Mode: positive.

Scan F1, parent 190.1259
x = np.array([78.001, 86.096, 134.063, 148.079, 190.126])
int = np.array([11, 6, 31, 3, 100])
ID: Ion C9H20NOS+, likely [M+H]+ of C9H19NOS; structure open. Observed at 3.2 min.
Fragment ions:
78.001 = CH4NOS+
86.096 = C5H12N+
134.063 = C5H12NOS+ (C4H8 lost)
148.079 = C6H14NOS+ (C3H6 lost)
190.126 = C9H20NOS+ (precursor)

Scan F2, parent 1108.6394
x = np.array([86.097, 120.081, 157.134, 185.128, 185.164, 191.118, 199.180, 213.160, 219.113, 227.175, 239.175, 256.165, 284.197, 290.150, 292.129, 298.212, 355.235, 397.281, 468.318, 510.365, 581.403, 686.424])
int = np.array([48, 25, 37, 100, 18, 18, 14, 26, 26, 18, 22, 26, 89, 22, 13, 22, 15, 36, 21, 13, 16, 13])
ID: Fragments with one fitting formula: 120.081 C8H10N+, 86.097 C5H12N+. No formula scored well. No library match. Observed at 3.2 min.

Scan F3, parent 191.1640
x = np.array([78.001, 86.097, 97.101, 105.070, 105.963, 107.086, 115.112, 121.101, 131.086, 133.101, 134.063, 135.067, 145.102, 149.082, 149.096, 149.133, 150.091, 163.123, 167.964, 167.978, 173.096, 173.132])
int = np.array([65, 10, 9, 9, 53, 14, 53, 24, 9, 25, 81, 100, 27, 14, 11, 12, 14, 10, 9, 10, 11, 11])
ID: Ion formula probably C10H23O3+. This spectrum alone may not be enough to confirm it. Observed at 3.3 min.

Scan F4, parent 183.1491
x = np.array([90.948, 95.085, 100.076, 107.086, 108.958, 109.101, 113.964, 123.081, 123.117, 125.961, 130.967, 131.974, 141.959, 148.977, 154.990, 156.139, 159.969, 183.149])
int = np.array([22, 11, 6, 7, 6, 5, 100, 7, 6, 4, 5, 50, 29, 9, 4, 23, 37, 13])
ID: Ion formula probably C10H19N2O+. This ion alone may not settle the call. Much of the strong signal is not assigned to this ion. Observed at 3.2 min.

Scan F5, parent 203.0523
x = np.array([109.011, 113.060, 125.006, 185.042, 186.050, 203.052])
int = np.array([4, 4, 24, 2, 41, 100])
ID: [M+H]+ of C12H10OS; best candidate, uncertain: Diphenylsulfoxide, [O-][S+](c1ccccc1)c1ccccc1. Observed at 3.3 min.
Fragment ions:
109.011 = C6H5S+ (C6H6O lost)
125.006 = C6H5OS+ (C6H6 lost)
185.042 = C12H9S+ (H2O lost)
186.050 = C12H10S+•
203.052 = C12H11OS+ (precursor)
Chance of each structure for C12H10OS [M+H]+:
Diphenylsulfoxide, [O-][S+](c1ccccc1)c1ccccc1 65%
not listed 35%

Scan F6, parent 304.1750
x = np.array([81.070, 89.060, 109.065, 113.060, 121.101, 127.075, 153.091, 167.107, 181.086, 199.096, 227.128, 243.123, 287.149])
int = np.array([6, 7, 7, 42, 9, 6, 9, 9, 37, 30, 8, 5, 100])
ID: Ion formula probably C14H26NO6+. Observed at 3.3 min.
Fragment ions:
81.070 = C6H9+
89.060 = C4H9O2+
109.065 = C7H9O+
113.060 = C6H9O2+
121.101 = C9H13+
127.075 = C7H11O2+
153.091 = C9H13O2+
167.107 = C10H15O2+
199.096 = C10H15O4+
227.128 = C12H19O4+ (C2H7NO2 lost)
243.123 = C12H19O5+ (C2H7NO lost)
287.149 = C14H23O6+ (NH3 lost)

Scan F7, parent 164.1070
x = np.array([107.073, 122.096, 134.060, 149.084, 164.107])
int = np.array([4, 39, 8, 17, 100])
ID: [M+H]+ of C10H13NO, probably 1-[4-(dimethylamino)phenyl]ethanone, CC(=O)c1ccc(N(C)C)cc1. Observed at 3.2 min.
Fragment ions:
122.096 = C8H12N+ (C2H2O lost)
134.060 = C8H8NO+ (C2H6 lost)
149.084 = C9H11NO+•
164.107 = C10H14NO+ (precursor)
Chance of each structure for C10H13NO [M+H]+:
1-[4-(dimethylamino)phenyl]ethanone, CC(=O)c1ccc(N(C)C)cc1 72%
1-[3-(dimethylamino)phenyl]ethanone, CC(=O)c1cccc(N(C)C)c1 6%
not listed 22%

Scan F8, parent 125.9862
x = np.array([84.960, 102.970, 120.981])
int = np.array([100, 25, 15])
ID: Probably not a sample metabolite as such: calcium adduct ion, CaC3H4NO2+. Observed at 3.2 min.

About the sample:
Species: Homo sapiens
Mass spectrometer: Q Exactive
This injection: method: C18 reverse phase, ESI positive, Q Exactive; clinical group: no disease reported; extract: methanol-water (1:1); material: tooth powder
Dataset: phase2 1000 teeth
MassIVE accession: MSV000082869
